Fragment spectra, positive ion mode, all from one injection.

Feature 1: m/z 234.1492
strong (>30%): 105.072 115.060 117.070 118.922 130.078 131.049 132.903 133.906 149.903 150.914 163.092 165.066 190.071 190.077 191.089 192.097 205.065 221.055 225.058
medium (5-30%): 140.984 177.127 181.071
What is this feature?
Ion formula probably C14H20NO2+. Much of the strong signal is not assigned to this ion. Elutes at 359 s. Collision energy 15.

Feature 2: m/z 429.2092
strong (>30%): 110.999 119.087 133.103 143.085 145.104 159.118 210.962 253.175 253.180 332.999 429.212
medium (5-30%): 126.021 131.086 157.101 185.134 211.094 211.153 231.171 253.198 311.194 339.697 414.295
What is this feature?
Neutral losses: C6H8O6 to 253.180. Fragments with one fitting formula: 131.086 C10H11+. Elutes at 410 s. Collision energy 15.

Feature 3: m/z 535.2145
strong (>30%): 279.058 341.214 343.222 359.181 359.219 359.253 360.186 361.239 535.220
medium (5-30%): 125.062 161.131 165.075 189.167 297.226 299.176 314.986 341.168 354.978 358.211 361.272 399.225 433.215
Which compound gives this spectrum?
Neutral losses: C6H8O6 to 359.181. Elutes at 411 s. Collision energy 15.

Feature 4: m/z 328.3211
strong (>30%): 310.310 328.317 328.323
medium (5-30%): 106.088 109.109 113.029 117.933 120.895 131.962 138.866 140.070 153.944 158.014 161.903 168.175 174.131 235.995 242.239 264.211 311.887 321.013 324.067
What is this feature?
Ion formula probably C20H42NO2+. Elutes at 469 s. Collision energy 15.

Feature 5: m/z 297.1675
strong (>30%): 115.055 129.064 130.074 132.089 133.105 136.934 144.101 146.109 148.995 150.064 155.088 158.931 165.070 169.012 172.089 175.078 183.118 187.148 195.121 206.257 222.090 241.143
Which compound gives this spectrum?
Fragments with one fitting formula: 115.055 C9H7+. Elutes at 379 s. Collision energy 15.

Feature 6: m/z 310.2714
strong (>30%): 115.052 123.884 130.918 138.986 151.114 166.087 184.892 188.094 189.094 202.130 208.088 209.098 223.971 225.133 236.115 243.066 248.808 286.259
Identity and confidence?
Ion formula probably C17H37NNaO2+. Another ion of the same compound would help confirm this. Much of the strong signal is not assigned to this ion. Elutes at 451 s. Collision energy 15.

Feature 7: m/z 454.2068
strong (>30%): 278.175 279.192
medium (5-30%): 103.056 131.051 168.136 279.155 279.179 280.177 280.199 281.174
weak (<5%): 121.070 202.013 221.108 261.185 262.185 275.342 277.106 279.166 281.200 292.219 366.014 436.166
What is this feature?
The ion is C22H32NO9+. This scan alone may not settle the call. Elutes at 362 s. Collision energy 15.

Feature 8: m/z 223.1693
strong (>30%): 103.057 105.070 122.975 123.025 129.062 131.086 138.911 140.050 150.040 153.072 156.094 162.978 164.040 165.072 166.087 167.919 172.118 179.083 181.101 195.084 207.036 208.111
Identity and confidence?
Ion formula probably C14H23O2+. This scan alone may not settle the call. Much of the strong signal is not assigned to this ion. Elutes at 374 s. Collision energy 15.

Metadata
Mass spectrometer: Waters SYNAPT G2-S
